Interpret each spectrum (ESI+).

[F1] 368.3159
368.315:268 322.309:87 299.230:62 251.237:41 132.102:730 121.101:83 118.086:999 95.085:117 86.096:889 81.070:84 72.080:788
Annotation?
A weak lead: FA 16:1 amide of leucine, C22H41NO3, [M+H]+. It comes off at 951 s.
Peak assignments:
m/z 72.080 C4H10N+
m/z 81.070 C6H9+
m/z 86.096 C5H12N+
m/z 95.085 C7H11+
m/z 118.086 C5H12NO2+
m/z 121.101 C9H13+
m/z 132.102 C6H14NO2+
m/z 251.237 C17H31O+ (C5H11NO2 lost)
m/z 322.309 C21H40NO+ (CH2O2 lost)
m/z 368.315 C22H42NO3+ precursor

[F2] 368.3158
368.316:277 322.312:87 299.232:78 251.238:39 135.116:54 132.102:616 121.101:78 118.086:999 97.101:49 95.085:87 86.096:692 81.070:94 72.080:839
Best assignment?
A weak lead: FA 16:1 amide of leucine, C22H41NO3, [M+H]+. It comes off at 952 s.
Peak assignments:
m/z 72.080 C4H10N+
m/z 81.070 C6H9+
m/z 86.096 C5H12N+
m/z 95.085 C7H11+
m/z 97.101 C7H13+
m/z 118.086 C5H12NO2+
m/z 121.101 C9H13+
m/z 132.102 C6H14NO2+
m/z 135.116 C10H15+
m/z 322.312 C21H40NO+ (CH2O2 lost)
m/z 368.316 C22H42NO3+ precursor

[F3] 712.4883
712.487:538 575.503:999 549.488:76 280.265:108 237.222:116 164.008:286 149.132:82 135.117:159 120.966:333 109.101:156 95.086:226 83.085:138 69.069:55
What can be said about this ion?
Likely formula C37H72NO8P ([M+Na]+, ion C37H72NNaO8P+). Class: Glycerophospholipids. A better scan would help confirm this. It comes off at 1006 s.
Peak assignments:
m/z 69.069 C5H9+
m/z 83.085 C6H11+
m/z 95.086 C7H11+
m/z 109.101 C8H13+
m/z 135.117 C10H15+
m/z 149.132 C11H17+
m/z 164.008 C2H8NNaO4P+
m/z 237.222 C16H29O+
m/z 280.265 C18H34NO+
m/z 575.503 C35H68NaO4+ (C2H4NO4P lost)
m/z 712.487 C37H72NNaO8P+ precursor

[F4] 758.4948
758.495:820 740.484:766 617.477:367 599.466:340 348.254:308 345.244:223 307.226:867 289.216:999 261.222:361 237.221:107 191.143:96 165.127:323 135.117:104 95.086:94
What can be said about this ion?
Losses from the precursor: H2O to 740.484, C2H8NO4P to 617.477. Tentative formulas, best first: C40H73NO10P+ (score 0.61, explains 100%); C42H68N3O9+ (score 0.22, explains 100%); C38H74NNaO10P+ (score 0.10, explains 100%). The first would be C40H72NO10P as [M+H]+. Assuming C40H73NO10P+: fragment formulas: 740.484 C40H71NO9P+, 617.477 C38H65O6+, 348.254 C21H34NO3+, 345.244 C22H33O3+, 307.226 C19H31O3+, 289.216 C19H29O2+, 261.222 C18H29O+, 237.221 C16H29O+, 191.143 C13H19O+, 165.127 C11H17O+, 135.117 C10H15+, 95.086 C7H11+. It comes off at 1004 s.

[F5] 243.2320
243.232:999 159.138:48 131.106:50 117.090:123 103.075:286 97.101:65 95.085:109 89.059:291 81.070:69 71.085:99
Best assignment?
[M+H]+ of C15H30O2; probably Pentadecanoic acid, CCCCCCCCCCCCCCC(=O)O or a near isomer. It comes off at 960 s.
Peak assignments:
m/z 71.085 C5H11+ (C10H20O2 lost)
m/z 81.070 C6H9+ (C9H22O2 lost)
m/z 95.085 C7H11+ (C8H20O2 lost)
m/z 97.101 C7H13+ (C8H18O2 lost)
m/z 103.075 C5H11O2+ (C10H20 lost)
m/z 117.090 C6H13O2+ (C9H18 lost)
m/z 131.106 C7H15O2+ (C8H16 lost)
m/z 159.138 C9H19O2+ (C6H12 lost)
m/z 243.232 C15H31O2+ precursor
Candidates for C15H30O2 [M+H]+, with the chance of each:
Pentadecanoic acid, CCCCCCCCCCCCCCC(=O)O (0.39)
Methyl tetradecanoate, CCCCCCCCCCCCCC(=O)OC (0.07)
none of these (0.54)

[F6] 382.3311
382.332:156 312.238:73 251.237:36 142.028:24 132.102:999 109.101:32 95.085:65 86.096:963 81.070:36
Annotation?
Likely formula C23H43NO3 ([M+H]+, ion C23H44NO3+). Class: Carboxylic acids and derivatives. It comes off at 979 s.
Peak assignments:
m/z 86.096 C5H12N+
m/z 95.085 C7H11+
m/z 132.102 C6H14NO2+
m/z 382.332 C23H44NO3+ precursor

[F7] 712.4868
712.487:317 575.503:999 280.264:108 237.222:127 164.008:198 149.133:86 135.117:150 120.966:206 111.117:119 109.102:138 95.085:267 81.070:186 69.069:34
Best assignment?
Likely formula C37H72NO8P ([M+Na]+, ion C37H72NNaO8P+). A better scan would help confirm this. It comes off at 1039 s.
Peak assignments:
m/z 81.070 C6H9+
m/z 95.085 C7H11+
m/z 109.102 C8H13+
m/z 111.117 C8H15+
m/z 135.117 C10H15+
m/z 149.133 C11H17+
m/z 164.008 C2H8NNaO4P+
m/z 237.222 C16H29O+
m/z 280.264 C18H34NO+
m/z 575.503 C35H68NaO4+ (C2H4NO4P lost)
m/z 712.487 C37H72NNaO8P+ precursor

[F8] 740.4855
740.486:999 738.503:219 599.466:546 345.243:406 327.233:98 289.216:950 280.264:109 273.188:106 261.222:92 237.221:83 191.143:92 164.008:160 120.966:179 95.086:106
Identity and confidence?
Losses from the precursor: C2H8NO4P to 599.466. Low-mass fragments fit 95.086 C7H11+. It comes off at 1016 s.

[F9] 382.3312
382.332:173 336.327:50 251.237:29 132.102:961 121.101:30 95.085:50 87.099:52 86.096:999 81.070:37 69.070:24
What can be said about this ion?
Likely formula C23H43NO3 ([M+H]+, ion C23H44NO3+). Class: Carboxylic acids and derivatives. It comes off at 983 s.
Peak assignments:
m/z 86.096 C5H12N+
m/z 95.085 C7H11+
m/z 132.102 C6H14NO2+
m/z 336.327 C22H42NO+ (CH2O2 lost)
m/z 382.332 C23H44NO3+ precursor

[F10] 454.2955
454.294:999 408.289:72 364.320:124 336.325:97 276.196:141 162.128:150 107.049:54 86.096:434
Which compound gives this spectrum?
Tentative composition C28H40NO4+. It comes off at 938 s.
Peak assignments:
m/z 86.096 C5H12N+
m/z 107.049 C7H7O+
m/z 162.128 C11H16N+
m/z 276.196 C17H26NO2+ (C11H14O2 lost)
m/z 408.289 C27H38NO2+ (CH2O2 lost)
m/z 454.294 C28H40NO4+ precursor

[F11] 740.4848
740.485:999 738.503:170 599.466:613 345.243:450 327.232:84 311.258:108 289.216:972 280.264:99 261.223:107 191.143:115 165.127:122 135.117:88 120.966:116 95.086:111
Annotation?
Tentative composition C40H71NO9P+. It comes off at 1018 s.
Peak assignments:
m/z 95.086 C7H11+
m/z 135.117 C10H15+
m/z 165.127 C11H17O+
m/z 191.143 C13H19O+
m/z 261.223 C18H29O+
m/z 280.264 C18H34NO+
m/z 289.216 C19H29O2+
m/z 311.258 C19H35O3+
m/z 327.232 C22H31O2+
m/z 345.243 C22H33O3+
m/z 599.466 C38H63O5+ (C2H8NO4P lost)
m/z 740.485 C40H71NO9P+ precursor

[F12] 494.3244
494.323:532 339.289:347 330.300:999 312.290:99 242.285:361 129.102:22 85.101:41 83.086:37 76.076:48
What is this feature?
Tentative composition C24H49NO7P+. It comes off at 789 s.
Peak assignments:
m/z 76.076 C3H10NO+
m/z 85.101 C6H13+
m/z 242.285 C16H36N+
m/z 312.290 C19H38NO2+ (C5H11O5P lost)
m/z 330.300 C19H40NO3+ (C5H9O4P lost)
m/z 339.289 C21H39O3+ (C3H10NO4P lost)
m/z 494.323 C24H49NO7P+ precursor

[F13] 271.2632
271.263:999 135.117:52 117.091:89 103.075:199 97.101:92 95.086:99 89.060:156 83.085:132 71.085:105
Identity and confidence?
Likely formula C17H34O2 ([M+H]+, ion C17H35O2+). It comes off at 1056 s.
Peak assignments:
m/z 71.085 C5H11+
m/z 83.085 C6H11+ (C11H24O2 lost)
m/z 95.086 C7H11+ (C10H24O2 lost)
m/z 97.101 C7H13+ (C10H22O2 lost)
m/z 103.075 C5H11O2+ (C12H24 lost)
m/z 117.091 C6H13O2+ (C11H22 lost)
m/z 135.117 C10H15+ (C7H20O2 lost)
m/z 271.263 C17H35O2+ precursor
Candidates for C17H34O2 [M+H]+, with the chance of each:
FA 17:0, CCCCCCCCCCCCCCCCC(=O)O (0.21)
Ethyl pentadecanoate, CCCCCCCCCCCCCCC(=O)OCC (0.08)
none of these (0.71)

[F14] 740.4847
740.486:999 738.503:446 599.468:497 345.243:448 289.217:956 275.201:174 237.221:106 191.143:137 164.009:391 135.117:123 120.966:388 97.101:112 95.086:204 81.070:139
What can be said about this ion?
Losses from the precursor: C2H8NO4P to 599.468. Low-mass fragments fit 135.117 C10H15+, 97.101 C7H13+, 95.086 C7H11+, 81.070 C6H9+. It comes off at 1031 s.

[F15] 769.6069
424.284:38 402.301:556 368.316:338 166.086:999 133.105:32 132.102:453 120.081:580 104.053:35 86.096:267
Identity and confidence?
Low-mass fragments fit 132.102 C6H14NO2+, 120.081 C8H10N+, 86.096 C5H12N+. Possible markers: 120.081 (phenylalanine immonium), 86.096 (leucine or isoleucine immonium). It comes off at 943 s.

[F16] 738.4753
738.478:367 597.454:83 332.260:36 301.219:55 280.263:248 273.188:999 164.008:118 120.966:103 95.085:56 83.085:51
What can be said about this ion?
Low-mass fragments fit 95.085 C7H11+, 83.085 C6H11+. It comes off at 955 s.

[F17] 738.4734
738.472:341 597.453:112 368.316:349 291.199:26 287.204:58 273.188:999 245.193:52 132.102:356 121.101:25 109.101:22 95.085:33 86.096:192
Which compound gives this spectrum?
Losses from the precursor: C2H8NO4P to 597.453. Low-mass fragments fit 86.096 C5H12N+. Possible markers: 86.096 (leucine or isoleucine immonium). It comes off at 939 s.

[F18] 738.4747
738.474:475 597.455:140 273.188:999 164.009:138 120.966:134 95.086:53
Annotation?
Losses from the precursor: C2H8NO4P to 597.455. Low-mass fragments fit 95.086 C7H11+. It comes off at 959 s.

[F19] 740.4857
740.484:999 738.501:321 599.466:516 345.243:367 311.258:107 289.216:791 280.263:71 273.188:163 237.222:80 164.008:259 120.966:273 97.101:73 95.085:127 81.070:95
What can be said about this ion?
Losses from the precursor: C2H8NO4P to 599.466. Low-mass fragments fit 97.101 C7H13+, 95.085 C7H11+, 81.070 C6H9+. It comes off at 1015 s.

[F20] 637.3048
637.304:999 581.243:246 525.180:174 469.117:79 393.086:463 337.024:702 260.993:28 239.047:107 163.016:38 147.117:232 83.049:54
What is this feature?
Tentatively CC(C)(C)c1ccc(OP2(=O)OCC3(CO2)COP(=O)(Oc2ccc(C(C)(C)C)cc2C(C)(C)C)OC3)c(C(C)(C)C)c1 (C33H50O8P2, [M+H]+). It comes off at 1002 s.
Peak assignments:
m/z 83.049 C5H7O+
m/z 147.117 C11H15+
m/z 163.016 C5H8O4P+
m/z 239.047 C11H12O4P+
m/z 337.024 C11H15O8P2+
m/z 393.086 C15H23O8P2+
m/z 469.117 C21H27O8P2+ (C12H24 lost)
m/z 525.180 C25H35O8P2+ (C8H16 lost)
m/z 581.243 C29H43O8P2+ (C4H8 lost)
m/z 637.304 C33H51O8P2+ precursor
Candidates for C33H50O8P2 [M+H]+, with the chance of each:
CC(C)(C)c1ccc(OP2(=O)OCC3(CO2)COP(=O)(Oc2ccc(C(C)(C)C)cc2C(C)(C)C)OC3)c(C(C)(C)C)c1 (0.64)
none of these (0.36)

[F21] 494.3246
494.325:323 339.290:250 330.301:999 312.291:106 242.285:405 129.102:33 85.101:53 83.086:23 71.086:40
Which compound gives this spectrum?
Tentative composition C24H49NO7P+. It comes off at 792 s.
Peak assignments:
m/z 85.101 C6H13+
m/z 242.285 C16H36N+
m/z 312.291 C19H38NO2+ (C5H11O5P lost)
m/z 330.301 C19H40NO3+ (C5H9O4P lost)
m/z 339.290 C21H39O3+ (C3H10NO4P lost)
m/z 494.325 C24H49NO7P+ precursor

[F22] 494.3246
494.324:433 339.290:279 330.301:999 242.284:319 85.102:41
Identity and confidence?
Tentative composition C24H49NO7P+. It comes off at 787 s.
Peak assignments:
m/z 85.102 C6H13+
m/z 242.284 C16H36N+
m/z 330.301 C19H40NO3+ (C5H9O4P lost)
m/z 339.290 C21H39O3+ (C3H10NO4P lost)
m/z 494.324 C24H49NO7P+ precursor

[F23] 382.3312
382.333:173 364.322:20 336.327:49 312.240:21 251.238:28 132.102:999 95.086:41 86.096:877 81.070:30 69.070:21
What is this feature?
Likely formula C23H43NO3 ([M+H]+, ion C23H44NO3+). It comes off at 981 s.
Peak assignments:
m/z 86.096 C5H12N+
m/z 95.086 C7H11+
m/z 132.102 C6H14NO2+
m/z 336.327 C22H42NO+ (CH2O2 lost)
m/z 382.333 C23H44NO3+ precursor

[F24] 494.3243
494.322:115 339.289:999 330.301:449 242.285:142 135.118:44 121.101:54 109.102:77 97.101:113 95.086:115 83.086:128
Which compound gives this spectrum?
Tentative composition C24H49NO7P+. It comes off at 777 s.
Peak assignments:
m/z 83.086 C6H11+
m/z 95.086 C7H11+
m/z 97.101 C7H13+
m/z 109.102 C8H13+
m/z 121.101 C9H13+
m/z 135.118 C10H15+
m/z 242.285 C16H36N+
m/z 330.301 C19H40NO3+ (C5H9O4P lost)
m/z 339.289 C21H39O3+ (C3H10NO4P lost)
m/z 494.322 C24H49NO7P+ precursor

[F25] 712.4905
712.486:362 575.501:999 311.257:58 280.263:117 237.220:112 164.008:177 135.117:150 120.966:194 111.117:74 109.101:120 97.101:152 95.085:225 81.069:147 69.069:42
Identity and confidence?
Likely formula C37H72NO8P ([M+Na]+, ion C37H72NNaO8P+). A better scan would help confirm this. It comes off at 1054 s.
Peak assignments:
m/z 69.069 C5H9+
m/z 81.069 C6H9+
m/z 95.085 C7H11+
m/z 97.101 C7H13+
m/z 109.101 C8H13+
m/z 111.117 C8H15+
m/z 135.117 C10H15+
m/z 164.008 C2H8NNaO4P+
m/z 237.220 C16H29O+
m/z 280.263 C18H34NO+
m/z 575.501 C35H68NaO4+ (C2H4NO4P lost)
m/z 712.486 C37H72NNaO8P+ precursor

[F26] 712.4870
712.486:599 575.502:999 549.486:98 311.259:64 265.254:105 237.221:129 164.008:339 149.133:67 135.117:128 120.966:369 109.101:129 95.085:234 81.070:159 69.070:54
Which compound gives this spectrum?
Likely formula C37H72NO8P ([M+Na]+, ion C37H72NNaO8P+). A better scan would help confirm this. It comes off at 989 s.
Peak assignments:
m/z 69.070 C5H9+
m/z 81.070 C6H9+
m/z 95.085 C7H11+
m/z 109.101 C8H13+
m/z 135.117 C10H15+
m/z 149.133 C11H17+
m/z 164.008 C2H8NNaO4P+
m/z 237.221 C16H29O+
m/z 311.259 C19H35O3+
m/z 575.502 C35H68NaO4+ (C2H4NO4P lost)
m/z 712.486 C37H72NNaO8P+ precursor

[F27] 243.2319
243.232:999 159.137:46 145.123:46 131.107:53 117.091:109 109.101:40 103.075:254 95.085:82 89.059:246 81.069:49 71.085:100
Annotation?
[M+H]+ of C15H30O2; probably Pentadecanoic acid, CCCCCCCCCCCCCCC(=O)O or a near isomer. It comes off at 962 s.
Peak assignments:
m/z 71.085 C5H11+ (C10H20O2 lost)
m/z 81.069 C6H9+ (C9H22O2 lost)
m/z 95.085 C7H11+ (C8H20O2 lost)
m/z 103.075 C5H11O2+ (C10H20 lost)
m/z 109.101 C8H13+ (C7H18O2 lost)
m/z 117.091 C6H13O2+ (C9H18 lost)
m/z 131.107 C7H15O2+ (C8H16 lost)
m/z 145.123 C8H17O2+ (C7H14 lost)
m/z 159.137 C9H19O2+ (C6H12 lost)
m/z 243.232 C15H31O2+ precursor
Candidates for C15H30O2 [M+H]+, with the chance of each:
Pentadecanoic acid, CCCCCCCCCCCCCCC(=O)O (0.39)
Methyl tetradecanoate, CCCCCCCCCCCCCC(=O)OC (0.07)
none of these (0.54)

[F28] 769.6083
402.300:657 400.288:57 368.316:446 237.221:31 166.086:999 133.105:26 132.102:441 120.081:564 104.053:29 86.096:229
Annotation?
Low-mass fragments fit 132.102 C6H14NO2+, 120.081 C8H10N+, 86.096 C5H12N+. Possible markers: 120.081 (phenylalanine immonium), 86.096 (leucine or isoleucine immonium). It comes off at 941 s.

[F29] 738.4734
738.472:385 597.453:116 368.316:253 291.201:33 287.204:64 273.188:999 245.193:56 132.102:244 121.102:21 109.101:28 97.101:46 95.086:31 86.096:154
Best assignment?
Losses from the precursor: C2H8NO4P to 597.453. Low-mass fragments fit 132.102 C6H14NO2+, 86.096 C5H12N+. Possible markers: 86.096 (leucine or isoleucine immonium). It comes off at 938 s.

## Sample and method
Organism or sample type: Pseudoalteromonas
Acquired on: impact II
Study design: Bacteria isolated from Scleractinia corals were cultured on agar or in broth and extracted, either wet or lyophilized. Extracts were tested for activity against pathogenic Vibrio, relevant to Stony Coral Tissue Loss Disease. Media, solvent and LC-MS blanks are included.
Sample: medium: agar; strain: CnMc7-37; extract: Lyophilized
Data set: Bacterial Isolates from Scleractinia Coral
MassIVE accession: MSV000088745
